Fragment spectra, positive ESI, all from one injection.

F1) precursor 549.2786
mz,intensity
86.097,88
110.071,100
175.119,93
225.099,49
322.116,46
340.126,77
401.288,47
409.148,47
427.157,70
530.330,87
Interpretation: Fragments with one fitting formula: 110.071 C5H8N3+, 86.097 C5H12N+. Commonly read as 110.071 (histidine immonium), 86.097 (leucine or isoleucine immonium), though other structures fit. RT 4.2 min.

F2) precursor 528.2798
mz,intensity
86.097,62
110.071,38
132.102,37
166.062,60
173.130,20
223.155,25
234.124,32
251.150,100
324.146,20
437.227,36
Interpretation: Fragments with one fitting formula: 132.102 C6H14NO2+, 110.071 C5H8N3+, 86.097 C5H12N+. Commonly read as 110.071 (histidine immonium), 86.097 (leucine or isoleucine immonium), though other structures fit. RT 4.3 min.

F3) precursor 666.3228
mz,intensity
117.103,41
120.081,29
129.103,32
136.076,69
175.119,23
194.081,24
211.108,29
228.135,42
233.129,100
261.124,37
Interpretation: Fragments with one fitting formula: 136.076 C8H10NO+, 129.103 C6H13N2O+, 120.081 C8H10N+. Commonly read as 136.076 (tyrosine immonium), 120.081 (phenylalanine immonium), though other structures fit. RT 4.3 min.

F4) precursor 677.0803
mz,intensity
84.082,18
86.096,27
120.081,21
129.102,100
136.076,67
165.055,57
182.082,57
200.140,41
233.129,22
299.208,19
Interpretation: Fragments with one fitting formula: 136.076 C8H10NO+, 129.102 C6H13N2O+, 120.081 C8H10N+. Commonly read as 136.076 (tyrosine immonium), 120.081 (phenylalanine immonium), though other structures fit. RT 4.3 min.

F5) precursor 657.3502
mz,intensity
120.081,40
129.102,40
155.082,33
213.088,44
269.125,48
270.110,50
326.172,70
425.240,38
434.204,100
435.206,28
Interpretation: Fragments with one fitting formula: 155.082 C7H11N2O2+, 129.102 C6H13N2O+, 120.081 C8H10N+. Commonly read as 120.081 (phenylalanine immonium), though other structures fit. Formula candidates: C34H49N4O9+ 0.10. RT 4.3 min.

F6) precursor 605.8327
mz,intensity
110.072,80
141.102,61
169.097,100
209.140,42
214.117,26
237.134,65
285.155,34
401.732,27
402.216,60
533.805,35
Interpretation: Fragments with one fitting formula: 169.097 C8H13N2O2+, 141.102 C7H13N2O+, 110.072 C5H8N3+. Commonly read as 110.072 (histidine immonium), though other structures fit. RT 4.3 min.

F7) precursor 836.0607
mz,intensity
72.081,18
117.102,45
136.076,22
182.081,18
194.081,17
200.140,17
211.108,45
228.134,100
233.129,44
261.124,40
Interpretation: Fragments with one fitting formula: 136.076 C8H10NO+, 117.102 C5H13N2O+, 72.081 C4H10N+. Commonly read as 136.076 (tyrosine immonium), though other structures fit. RT 4.3 min.

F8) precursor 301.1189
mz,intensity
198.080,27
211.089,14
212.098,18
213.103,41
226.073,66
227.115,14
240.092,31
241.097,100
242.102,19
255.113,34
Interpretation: Ion C16H17N2O4+, likely [M+H]+ of C16H16N2O4; structure open. RT 4.4 min.
Fragment ions: 198.080: C12H10N2O+• | 213.103: C13H13N2O+ (C3H4O3 lost) | 226.073: C13H10N2O2+• | 241.097: C14H13N2O2+ (C2H4O2 lost) | 255.113: C15H15N2O2+ (CH2O2 lost)

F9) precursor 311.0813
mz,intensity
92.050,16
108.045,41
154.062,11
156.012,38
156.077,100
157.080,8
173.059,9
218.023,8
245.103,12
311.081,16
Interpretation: Likely Sulfadimethoxine, COc1cc(NS(=O)(=O)c2ccc(N)cc2)nc(OC)n1 (C12H14N4O4S, [M+H]+). Class: Benzene and substituted derivatives. RT 4.4 min.
Fragment ions: 92.050: C6H6N+ | 108.045: C6H6NO+ | 154.062: C6H8N3O2+ (C6H7NO2S lost) | 156.012: C6H6NO2S+ (C6H9N3O2 lost) | 156.077: C6H10N3O2+ (C6H5NO2S lost) | 218.023: C6H8N3O4S+ (C6H7N lost) | 245.103: C12H13N4O2+ (H2O2S lost) | 311.081: C12H15N4O4S+ (precursor)
Candidates for C12H14N4O4S [M+H]+, with the chance of each: Sulfadimethoxine, COc1cc(NS(=O)(=O)c2ccc(N)cc2)nc(OC)n1: 79% | sulphamoprine, COc1cc(OC)nc(NS(=O)(=O)c2ccc(N)cc2)n1: 9% | Sulfadoxine, COc1ncnc(NS(=O)(=O)c2ccc(N)cc2)c1OC: 5% | something else: 7%

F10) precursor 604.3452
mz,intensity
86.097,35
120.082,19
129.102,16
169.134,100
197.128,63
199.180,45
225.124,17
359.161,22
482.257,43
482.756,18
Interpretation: Fragments with one fitting formula: 169.134 C9H17N2O+, 129.102 C6H13N2O+. RT 4.4 min.

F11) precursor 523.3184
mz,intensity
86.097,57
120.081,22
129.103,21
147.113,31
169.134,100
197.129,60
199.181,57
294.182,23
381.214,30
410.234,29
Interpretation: Fragments with one fitting formula: 169.134 C9H17N2O+, 147.113 C6H15N2O2+, 129.103 C6H13N2O+, 120.081 C8H10N+, 86.097 C5H12N+. Commonly read as 120.081 (phenylalanine immonium), 86.097 (leucine or isoleucine immonium), though other structures fit. RT 4.5 min.

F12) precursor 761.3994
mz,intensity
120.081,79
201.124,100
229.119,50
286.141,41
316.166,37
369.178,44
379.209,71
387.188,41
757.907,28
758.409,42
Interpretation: Fragments with one fitting formula: 120.081 C8H10N+. Commonly read as 120.081 (phenylalanine immonium), though other structures fit. RT 4.5 min.

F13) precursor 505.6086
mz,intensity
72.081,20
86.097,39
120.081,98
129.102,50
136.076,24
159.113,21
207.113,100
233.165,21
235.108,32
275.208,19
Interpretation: Fragments with one fitting formula: 159.113 C7H15N2O2+, 136.076 C8H10NO+, 129.102 C6H13N2O+, 120.081 C8H10N+. Commonly read as 136.076 (tyrosine immonium), 120.081 (phenylalanine immonium), though other structures fit. RT 4.5 min.

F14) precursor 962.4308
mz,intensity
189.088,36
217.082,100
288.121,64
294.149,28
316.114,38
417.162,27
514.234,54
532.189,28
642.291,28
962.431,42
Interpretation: Unassigned. RT 4.5 min.

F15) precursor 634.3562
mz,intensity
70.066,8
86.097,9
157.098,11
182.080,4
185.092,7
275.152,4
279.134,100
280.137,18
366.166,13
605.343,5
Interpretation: Fragments with one fitting formula: 86.097 C5H12N+, 70.066 C4H8N+. RT 4.5 min.

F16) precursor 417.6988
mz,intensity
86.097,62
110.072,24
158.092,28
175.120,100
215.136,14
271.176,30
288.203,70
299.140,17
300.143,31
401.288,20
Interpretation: Fragments with one fitting formula: 158.092 C6H12N3O2+, 110.072 C5H8N3+, 86.097 C5H12N+. Commonly read as 110.072 (histidine immonium), 86.097 (leucine or isoleucine immonium), though other structures fit. RT 4.6 min.

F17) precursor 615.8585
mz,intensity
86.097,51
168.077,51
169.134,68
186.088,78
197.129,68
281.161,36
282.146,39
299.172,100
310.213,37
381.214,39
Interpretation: Fragments with one fitting formula: 169.134 C9H17N2O+, 168.077 C7H10N3O2+, 86.097 C5H12N+. Commonly read as 86.097 (leucine or isoleucine immonium), though other structures fit. RT 4.6 min.

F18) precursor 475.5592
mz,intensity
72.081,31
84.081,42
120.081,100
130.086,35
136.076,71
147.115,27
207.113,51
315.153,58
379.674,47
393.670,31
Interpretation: Fragments with one fitting formula: 136.076 C8H10NO+, 130.086 C6H12NO2+, 120.081 C8H10N+, 84.081 C5H10N+, 72.081 C4H10N+. Commonly read as 136.076 (tyrosine immonium), 120.081 (phenylalanine immonium), 84.081 (lysine or pipecolate immonium), though other structures fit. RT 4.7 min.

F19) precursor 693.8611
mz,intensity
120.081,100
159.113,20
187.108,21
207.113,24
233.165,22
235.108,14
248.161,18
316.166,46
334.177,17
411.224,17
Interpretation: Fragments with one fitting formula: 159.113 C7H15N2O2+, 120.081 C8H10N+. Commonly read as 120.081 (phenylalanine immonium), though other structures fit. RT 4.7 min.

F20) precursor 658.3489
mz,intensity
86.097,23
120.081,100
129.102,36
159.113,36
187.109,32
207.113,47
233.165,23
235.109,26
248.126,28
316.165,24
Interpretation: Fragments with one fitting formula: 129.102 C6H13N2O+, 120.081 C8H10N+, 86.097 C5H12N+. Commonly read as 120.081 (phenylalanine immonium), 86.097 (leucine or isoleucine immonium), though other structures fit. RT 4.7 min.

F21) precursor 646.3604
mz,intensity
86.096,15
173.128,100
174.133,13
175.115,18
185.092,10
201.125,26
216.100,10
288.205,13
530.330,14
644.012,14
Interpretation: Fragments with one fitting formula: 173.128 C8H17N2O2+, 86.096 C5H12N+. Commonly read as 86.096 (leucine or isoleucine immonium), though other structures fit. RT 4.7 min.

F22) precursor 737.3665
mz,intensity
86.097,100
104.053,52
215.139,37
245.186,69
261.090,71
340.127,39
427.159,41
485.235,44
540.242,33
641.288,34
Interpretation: Fragments with one fitting formula: 86.097 C5H12N+. Commonly read as 86.097 (leucine or isoleucine immonium), though other structures fit. RT 4.8 min.

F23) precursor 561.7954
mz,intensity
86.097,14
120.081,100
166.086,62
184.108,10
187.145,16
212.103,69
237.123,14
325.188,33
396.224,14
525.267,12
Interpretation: Fragments with one fitting formula: 120.081 C8H10N+, 86.097 C5H12N+. Commonly read as 120.081 (phenylalanine immonium), though other structures fit. RT 4.8 min.

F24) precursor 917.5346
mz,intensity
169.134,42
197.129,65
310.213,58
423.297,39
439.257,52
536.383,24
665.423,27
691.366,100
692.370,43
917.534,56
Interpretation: Tentative composition C45H73N8O12+. RT 4.9 min.
Fragment ions: 169.134: C9H17N2O+ | 197.129: C10H17N2O2+ | 310.213: C16H28N3O3+ | 691.366: C33H51N6O10+ | 917.534: C45H73N8O12+ (precursor)

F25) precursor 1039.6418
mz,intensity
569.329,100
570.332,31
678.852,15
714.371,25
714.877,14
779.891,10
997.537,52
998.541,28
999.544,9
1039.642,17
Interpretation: No confident match or formula. RT 4.9 min.

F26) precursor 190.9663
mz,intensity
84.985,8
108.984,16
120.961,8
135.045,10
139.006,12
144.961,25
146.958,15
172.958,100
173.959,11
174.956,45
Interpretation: Ion C7H5Cl2O2+, likely [M+H]+ of C7H4Cl2O2; structure open. RT 5.0 min.

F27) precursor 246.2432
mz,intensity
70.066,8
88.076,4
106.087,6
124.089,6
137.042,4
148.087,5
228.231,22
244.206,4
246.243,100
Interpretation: The ion is C14H32NO2+. A better scan would help confirm this. RT 5.1 min.

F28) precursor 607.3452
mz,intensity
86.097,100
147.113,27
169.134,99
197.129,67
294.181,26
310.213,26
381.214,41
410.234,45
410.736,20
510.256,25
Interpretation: Fragments with one fitting formula: 169.134 C9H17N2O+, 147.113 C6H15N2O2+, 86.097 C5H12N+. Commonly read as 86.097 (leucine or isoleucine immonium), though other structures fit. Formula candidates: C29H47N6O8+ 0.18. RT 5.1 min.

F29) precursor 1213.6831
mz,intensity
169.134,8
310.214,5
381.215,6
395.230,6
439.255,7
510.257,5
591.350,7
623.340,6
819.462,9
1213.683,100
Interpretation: Fragments with one fitting formula: 169.134 C9H17N2O+. RT 5.1 min.

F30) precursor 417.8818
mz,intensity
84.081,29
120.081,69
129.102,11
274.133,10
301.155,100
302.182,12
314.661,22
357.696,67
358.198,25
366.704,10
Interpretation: Fragments with one fitting formula: 120.081 C8H10N+, 84.081 C5H10N+. Commonly read as 120.081 (phenylalanine immonium), 84.081 (lysine or pipecolate immonium), though other structures fit. RT 5.1 min.

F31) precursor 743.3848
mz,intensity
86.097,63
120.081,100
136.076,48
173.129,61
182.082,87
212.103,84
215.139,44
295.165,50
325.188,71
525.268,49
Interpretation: Fragments with one fitting formula: 173.129 C8H17N2O2+, 136.076 C8H10NO+, 120.081 C8H10N+, 86.097 C5H12N+. Commonly read as 136.076 (tyrosine immonium), 120.081 (phenylalanine immonium), 86.097 (leucine or isoleucine immonium), though other structures fit. RT 5.2 min.

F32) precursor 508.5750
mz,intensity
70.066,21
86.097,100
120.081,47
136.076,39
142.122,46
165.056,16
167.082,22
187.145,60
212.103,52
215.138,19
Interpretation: Fragments with one fitting formula: 167.082 C8H11N2O2+, 136.076 C8H10NO+, 120.081 C8H10N+. Commonly read as 136.076 (tyrosine immonium), 120.081 (phenylalanine immonium), though other structures fit. RT 5.2 min.

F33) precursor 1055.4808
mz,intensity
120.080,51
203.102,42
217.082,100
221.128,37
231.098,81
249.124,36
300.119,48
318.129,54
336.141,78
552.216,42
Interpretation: No annotation. RT 5.2 min.

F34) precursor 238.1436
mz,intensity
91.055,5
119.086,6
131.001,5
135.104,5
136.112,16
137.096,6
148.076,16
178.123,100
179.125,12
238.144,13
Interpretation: Ion C13H20NO3+, likely [M+H]+ of C13H19NO3; structure open. RT 5.5 min.
Fragment ions: 91.055: C7H7+ (C6H13NO3 lost) | 119.086: C9H11+ (C4H9NO3 lost) | 136.112: C9H14N+ (C4H6O3 lost) | 137.096: C9H13O+ (C4H7NO2 lost) | 148.076: C9H10NO+ (C4H10O2 lost) | 178.123: C11H16NO+ (C2H4O2 lost) | 238.144: C13H20NO3+ (precursor)

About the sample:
Species: Homo sapiens
Acquired on: maXis
Run details: mdd onset: After HIV; clinical group: HIV+, Lifetime MDD; material: blood plasma
Data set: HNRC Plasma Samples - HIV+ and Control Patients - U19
